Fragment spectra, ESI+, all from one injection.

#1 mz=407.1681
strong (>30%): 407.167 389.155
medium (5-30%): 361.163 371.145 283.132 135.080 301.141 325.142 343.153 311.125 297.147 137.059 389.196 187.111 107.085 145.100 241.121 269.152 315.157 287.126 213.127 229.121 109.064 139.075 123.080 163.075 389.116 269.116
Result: Ion C21H27O8+, likely [M+H]+ of C21H26O8; structure open. Confidence 0.93. Elutes at 317 s.
Annotated peaks: 107.085 C8H11+ | 109.064 C7H9O+ | 123.080 C8H11O+ | 135.080 C9H11O+ | 137.059 C8H9O2+ | 139.075 C8H11O2+ | 145.100 C11H13+ | 163.075 C10H11O2+ | 187.111 C13H15O+ | 213.127 C15H17O+ | 229.121 C15H17O2+ | 241.121 C16H17O2+ | 269.116 C17H17O3+ | 269.152 C18H21O2+ | 283.132 C18H19O3+ | 287.126 C17H19O4+ | 297.147 C19H21O3+ | 301.141 C18H21O4+ | 315.157 C19H23O4+ | 325.142 C20H21O4+ | 343.153 C20H23O5+ | 361.163 C20H25O6+ | 407.167 C21H27O8+ precursor

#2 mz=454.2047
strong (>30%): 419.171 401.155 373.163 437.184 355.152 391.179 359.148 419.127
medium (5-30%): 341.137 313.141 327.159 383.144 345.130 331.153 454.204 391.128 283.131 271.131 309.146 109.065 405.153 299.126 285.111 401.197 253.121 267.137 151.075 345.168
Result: Ion C22H32NO9+, likely [M+NH4]+ of C22H28O9; structure open. Likely class: Prenol lipids. Confidence 0.93. Elutes at 321 s.
Annotated peaks: 109.065 C7H9O+ | 151.075 C9H11O2+ | 271.131 C17H19O3+ | 309.146 C20H21O3+ | 313.141 C19H21O4+ | 327.159 C20H23O4+ | 331.153 C19H23O5+ | 341.137 C20H21O5+ | 345.168 C20H25O5+ | 355.152 C21H23O5+ | 359.148 C20H23O6+ | 373.163 C21H25O6+ | 405.153 C21H25O8+ | 454.204 C22H32NO9+ precursor

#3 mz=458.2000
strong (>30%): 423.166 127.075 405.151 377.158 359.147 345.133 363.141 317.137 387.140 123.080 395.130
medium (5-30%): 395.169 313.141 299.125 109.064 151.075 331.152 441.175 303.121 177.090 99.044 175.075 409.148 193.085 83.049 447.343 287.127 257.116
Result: Ion C21H32NO10+, likely [M+NH4]+ of C21H28O10; structure open. Confidence 0.98. Elutes at 308 s.
Annotated peaks: 83.049 C5H7O+ | 99.044 C5H7O2+ | 109.064 C7H9O+ | 123.080 C8H11O+ | 127.075 C7H11O2+ | 151.075 C9H11O2+ | 175.075 C11H11O2+ | 177.090 C11H13O2+ | 193.085 C11H13O3+ | 313.141 C19H21O4+ | 317.137 C18H21O5+ | 331.152 C19H23O5+ | 345.133 C19H21O6+ | 359.147 C20H23O6+ | 363.141 C19H23O7+ | 377.158 C20H25O7+ | 395.169 C20H27O8+ | 409.148 C20H25O9+ | 441.175 C21H29O10+

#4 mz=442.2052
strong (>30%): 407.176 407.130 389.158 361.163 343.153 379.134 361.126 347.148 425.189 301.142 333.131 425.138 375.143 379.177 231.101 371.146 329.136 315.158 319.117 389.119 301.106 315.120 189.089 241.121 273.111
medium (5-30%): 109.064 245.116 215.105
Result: Reads as metal adduct ion. Confidence 0.60. Elutes at 312 s.

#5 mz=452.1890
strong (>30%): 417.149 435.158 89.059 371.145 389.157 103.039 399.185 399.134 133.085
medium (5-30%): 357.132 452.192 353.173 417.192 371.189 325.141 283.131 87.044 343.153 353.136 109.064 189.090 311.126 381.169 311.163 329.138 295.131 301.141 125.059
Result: Ion C22H30NO9+, likely [M+NH4]+ of C22H26O9; structure open. Confidence 0.80. Elutes at 321 s.
Annotated peaks: 87.044 C4H7O2+ | 89.059 C4H9O2+ | 103.039 C4H7O3+ | 109.064 C7H9O+ | 125.059 C7H9O2+ | 133.085 C6H13O3+ | 189.090 C12H13O2+ | 283.131 C18H19O3+ | 295.131 C19H19O3+ | 311.126 C19H19O4+ | 311.163 C20H23O3+ | 325.141 C20H21O4+ | 329.138 C19H21O5+ | 343.153 C20H23O5+ | 353.136 C21H21O5+ | 357.132 C20H21O6+ | 389.157 C21H25O7+ | 452.192 C22H30NO9+ precursor

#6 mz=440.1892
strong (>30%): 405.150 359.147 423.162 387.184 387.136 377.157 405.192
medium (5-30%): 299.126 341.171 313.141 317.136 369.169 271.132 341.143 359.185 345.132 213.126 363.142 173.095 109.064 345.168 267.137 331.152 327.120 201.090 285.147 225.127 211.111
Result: Ion C21H30NO9+, likely [M+NH4]+ of C21H26O9; structure open. Confidence 0.96. Elutes at 318 s.
Annotated peaks: 109.064 C7H9O+ | 173.095 C12H13O+ | 201.090 C13H13O2+ | 211.111 C15H15O+ | 213.126 C15H17O+ | 225.127 C16H17O+ | 267.137 C18H19O2+ | 271.132 C17H19O3+ | 285.147 C18H21O3+ | 299.126 C18H19O4+ | 313.141 C19H21O4+ | 317.136 C18H21O5+ | 331.152 C19H23O5+ | 345.132 C19H21O6+ | 345.168 C20H25O5+ | 359.147 C20H23O6+ | 363.142 C19H23O7+ | 377.157 C20H25O7+ | 423.162 C21H27O9+

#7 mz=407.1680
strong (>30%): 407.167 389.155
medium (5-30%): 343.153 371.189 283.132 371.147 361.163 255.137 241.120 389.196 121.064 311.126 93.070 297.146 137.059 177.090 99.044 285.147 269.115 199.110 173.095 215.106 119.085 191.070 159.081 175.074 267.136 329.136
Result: Ion C21H27O8+, likely [M+H]+ of C21H26O8; structure open. Likely class: Prenol lipids. Confidence 0.89. Elutes at 312 s.
Annotated peaks: 93.070 C7H9+ | 99.044 C5H7O2+ | 119.085 C9H11+ | 121.064 C8H9O+ | 137.059 C8H9O2+ | 173.095 C12H13O+ | 175.074 C11H11O2+ | 177.090 C11H13O2+ | 191.070 C11H11O3+ | 199.110 C14H15O+ | 215.106 C14H15O2+ | 241.120 C16H17O2+ | 255.137 C17H19O2+ | 267.136 C18H19O2+ | 269.115 C17H17O3+ | 283.132 C18H19O3+ | 285.147 C18H21O3+ | 311.126 C19H19O4+ | 329.136 C19H21O5+ | 343.153 C20H23O5+ | 361.163 C20H25O6+ | 371.147 C21H23O6+ | 407.167 C21H27O8+ precursor

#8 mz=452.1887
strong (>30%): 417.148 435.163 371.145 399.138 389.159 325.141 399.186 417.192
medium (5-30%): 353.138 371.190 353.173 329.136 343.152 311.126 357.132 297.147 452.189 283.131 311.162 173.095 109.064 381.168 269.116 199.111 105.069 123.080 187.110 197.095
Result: Composition C22H30NO9+; not identified further. Confidence 0.97. Elutes at 315 s.
Annotated peaks: 105.069 C8H9+ | 109.064 C7H9O+ | 123.080 C8H11O+ | 173.095 C12H13O+ | 187.110 C13H15O+ | 197.095 C14H13O+ | 199.111 C14H15O+ | 269.116 C17H17O3+ | 283.131 C18H19O3+ | 297.147 C19H21O3+ | 311.126 C19H19O4+ | 311.162 C20H23O3+ | 325.141 C20H21O4+ | 329.136 C19H21O5+ | 343.152 C20H23O5+ | 353.138 C21H21O5+ | 357.132 C20H21O6+ | 399.186 C19H29NO8+• | 435.163 C22H27O9+ | 452.189 C22H30NO9+ precursor

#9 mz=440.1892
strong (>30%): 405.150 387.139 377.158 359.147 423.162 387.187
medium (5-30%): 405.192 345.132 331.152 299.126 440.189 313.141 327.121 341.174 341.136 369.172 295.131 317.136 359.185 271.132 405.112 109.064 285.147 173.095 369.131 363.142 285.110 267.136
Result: Composition C21H30NO9+; not identified further. Confidence 1.00. Elutes at 306 s.
Annotated peaks: 109.064 C7H9O+ | 173.095 C12H13O+ | 267.136 C18H19O2+ | 271.132 C17H19O3+ | 285.147 C18H21O3+ | 295.131 C19H19O3+ | 299.126 C18H19O4+ | 313.141 C19H21O4+ | 317.136 C18H21O5+ | 327.121 C19H19O5+ | 331.152 C19H23O5+ | 341.136 C20H21O5+ | 345.132 C19H21O6+ | 359.147 C20H23O6+ | 363.142 C19H23O7+ | 369.131 C21H21O6+ | 377.158 C20H25O7+ | 387.187 C18H29NO8+• | 423.162 C21H27O9+ | 440.189 C21H30NO9+ precursor

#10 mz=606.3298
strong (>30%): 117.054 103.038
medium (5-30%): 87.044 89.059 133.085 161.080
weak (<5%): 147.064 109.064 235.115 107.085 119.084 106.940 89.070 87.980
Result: [M+NH4]+ of C25H48O15, probably COC(=O)COCCOCCOCCOCCOCCOCCOCCOCCOCCOCCOCC(=O)O. Likely class: Carboxylic acids and derivatives. Confidence 0.71. Elutes at 313 s.
Annotated peaks: 87.044 C4H7O2+ | 89.059 C4H9O2+ | 103.038 C4H7O3+ | 117.054 C5H9O3+ (*CCOCC(=O)OC) | 133.085 C6H13O3+ | 147.064 C6H11O4+ | 161.080 C7H13O4+ (*CCOCCOCC(=O)OC)
Possible structures for C25H48O15 [M+NH4]+ (probability): COC(=O)COCCOCCOCCOCCOCCOCCOCCOCCOCCOCCOCC(=O)O 0.71 | not listed 0.29

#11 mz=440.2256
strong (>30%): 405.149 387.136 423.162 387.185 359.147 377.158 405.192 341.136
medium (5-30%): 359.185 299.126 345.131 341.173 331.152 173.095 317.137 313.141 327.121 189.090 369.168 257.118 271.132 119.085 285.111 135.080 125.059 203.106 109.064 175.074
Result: Ion C22H34NO8+, likely [M+NH4]+ of C22H30O8; structure open. Confidence 0.88. Elutes at 319 s.
Annotated peaks: 109.064 C7H9O+ | 119.085 C9H11+ | 125.059 C7H9O2+ | 135.080 C9H11O+ | 173.095 C12H13O+ | 175.074 C11H11O2+ | 189.090 C12H13O2+ | 203.106 C13H15O2+ | 313.141 C19H21O4+ | 327.121 C19H19O5+ | 331.152 C19H23O5+ | 341.136 C20H21O5+ | 341.173 C21H25O4+ | 345.131 C19H21O6+ | 359.147 C20H23O6+ | 359.185 C21H27O5+ | 369.168 C22H25O5+ | 377.158 C20H25O7+

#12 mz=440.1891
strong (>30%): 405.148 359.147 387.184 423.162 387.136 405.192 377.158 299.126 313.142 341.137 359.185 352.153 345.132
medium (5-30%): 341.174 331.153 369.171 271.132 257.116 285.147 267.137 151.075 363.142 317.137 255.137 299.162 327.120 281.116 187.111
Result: Ion C21H30NO9+, likely [M+NH4]+ of C21H26O9; structure open. Confidence 0.95. Elutes at 325 s.
Annotated peaks: 151.075 C9H11O2+ | 187.111 C13H15O+ | 255.137 C17H19O2+ | 257.116 C16H17O3+ | 267.137 C18H19O2+ | 271.132 C17H19O3+ | 281.116 C18H17O3+ | 285.147 C18H21O3+ | 299.126 C18H19O4+ | 299.162 C19H23O3+ | 313.142 C19H21O4+ | 317.137 C18H21O5+ | 327.120 C19H19O5+ | 331.153 C19H23O5+ | 341.137 C20H21O5+ | 345.132 C19H21O6+ | 359.147 C20H23O6+ | 363.142 C19H23O7+ | 377.158 C20H25O7+ | 423.162 C21H27O9+

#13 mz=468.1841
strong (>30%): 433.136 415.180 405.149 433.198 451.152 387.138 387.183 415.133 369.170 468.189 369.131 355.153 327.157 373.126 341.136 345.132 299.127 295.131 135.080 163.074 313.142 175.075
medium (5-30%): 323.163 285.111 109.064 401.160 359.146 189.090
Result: Reads as metal adduct ion. Confidence 0.55. Elutes at 310 s.

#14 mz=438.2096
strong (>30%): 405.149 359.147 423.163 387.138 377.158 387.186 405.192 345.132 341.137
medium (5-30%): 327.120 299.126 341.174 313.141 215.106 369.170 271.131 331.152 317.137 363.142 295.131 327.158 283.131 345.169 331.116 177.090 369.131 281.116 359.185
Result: Ion formula probably C22H32NO8+. This scan alone may not settle the call. Confidence 0.82. Elutes at 313 s.
Annotated peaks: 177.090 C11H13O2+ | 215.106 C14H15O2+ | 271.131 C17H19O3+ | 295.131 C19H19O3+ | 313.141 C19H21O4+ | 317.137 C18H21O5+ | 327.120 C19H19O5+ | 327.158 C20H23O4+ | 331.152 C19H23O5+ | 341.137 C20H21O5+ | 341.174 C21H25O4+ | 345.132 C19H21O6+ | 345.169 C20H25O5+ | 359.147 C20H23O6+ | 363.142 C19H23O7+ | 377.158 C20H25O7+ | 387.186 C18H29NO8+•

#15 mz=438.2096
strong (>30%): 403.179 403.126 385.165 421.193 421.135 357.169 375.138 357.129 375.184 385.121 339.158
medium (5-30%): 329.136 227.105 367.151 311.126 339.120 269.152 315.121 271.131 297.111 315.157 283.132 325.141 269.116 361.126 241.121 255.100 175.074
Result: Composition C22H32NO8+; not identified further. This scan alone may not settle the call. Elutes at 319 s.

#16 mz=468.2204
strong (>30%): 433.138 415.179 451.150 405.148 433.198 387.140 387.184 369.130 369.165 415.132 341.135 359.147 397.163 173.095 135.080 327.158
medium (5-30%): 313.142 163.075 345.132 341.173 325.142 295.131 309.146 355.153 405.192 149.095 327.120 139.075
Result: Ion formula probably C23H34NO9+. This scan alone may not settle the call. Elutes at 309 s.

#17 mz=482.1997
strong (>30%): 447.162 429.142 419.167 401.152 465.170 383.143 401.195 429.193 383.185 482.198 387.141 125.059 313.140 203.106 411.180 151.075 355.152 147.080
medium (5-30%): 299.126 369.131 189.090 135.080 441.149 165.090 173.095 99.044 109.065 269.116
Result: Ion C23H32NO10+, likely [M+NH4]+ of C23H28O10; structure open. This scan alone may not settle the call. Confidence 0.89. Elutes at 323 s.
Annotated peaks: 99.044 C5H7O2+ | 109.065 C7H9O+ | 125.059 C7H9O2+ | 135.080 C9H11O+ | 147.080 C10H11O+ | 151.075 C9H11O2+ | 165.090 C10H13O2+ | 173.095 C12H13O+ | 189.090 C12H13O2+ | 203.106 C13H15O2+ | 269.116 C17H17O3+ | 299.126 C18H19O4+ | 355.152 C21H23O5+ | 369.131 C21H21O6+ | 419.167 C22H27O8+ | 447.162 C23H27O9+ | 482.198 C23H32NO10+ precursor

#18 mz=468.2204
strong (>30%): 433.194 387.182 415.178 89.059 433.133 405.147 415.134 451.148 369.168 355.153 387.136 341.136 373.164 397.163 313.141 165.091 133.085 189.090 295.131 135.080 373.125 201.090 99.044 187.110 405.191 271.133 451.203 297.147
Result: Ion formula probably C23H34NO9+. Confidence 0.57. Elutes at 323 s.
Annotated peaks: 89.059 C4H9O2+ | 99.044 C5H7O2+ | 133.085 C6H13O3+ | 135.080 C9H11O+ | 165.091 C10H13O2+ | 187.110 C13H15O+ | 189.090 C12H13O2+ | 201.090 C13H13O2+ | 271.133 C17H19O3+ | 341.136 C20H21O5+ | 355.153 C21H23O5+ | 369.168 C22H25O5+ | 373.125 C20H21O7+ | 373.164 C21H25O6+ | 397.163 C23H25O6+

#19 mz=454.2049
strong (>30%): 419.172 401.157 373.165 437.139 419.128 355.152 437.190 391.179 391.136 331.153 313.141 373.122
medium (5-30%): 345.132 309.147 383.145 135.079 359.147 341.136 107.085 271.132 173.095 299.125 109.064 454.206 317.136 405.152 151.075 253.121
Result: Ion C22H32NO9+, likely [M+NH4]+ of C22H28O9; structure open. Likely class: Prenol lipids. Confidence 0.92. Elutes at 315 s.
Annotated peaks: 107.085 C8H11+ | 109.064 C7H9O+ | 135.079 C9H11O+ | 151.075 C9H11O2+ | 173.095 C12H13O+ | 271.132 C17H19O3+ | 309.147 C20H21O3+ | 313.141 C19H21O4+ | 317.136 C18H21O5+ | 331.153 C19H23O5+ | 341.136 C20H21O5+ | 345.132 C19H21O6+ | 355.152 C21H23O5+ | 359.147 C20H23O6+ | 391.136 C20H23O8+ | 401.157 C22H25O7+ | 405.152 C21H25O8+ | 454.206 C22H32NO9+ precursor

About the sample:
Source given for the study: environmental samples
Acquired on: Q Exactive
Study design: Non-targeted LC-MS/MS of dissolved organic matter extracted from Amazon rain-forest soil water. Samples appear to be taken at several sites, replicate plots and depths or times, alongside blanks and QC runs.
Material: soil dissolved organic matter
Setting: Amazon rain-forest soil
Method: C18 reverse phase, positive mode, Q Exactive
Extract: solid phase extraction (PPL), methanol
Title: Soil DOM
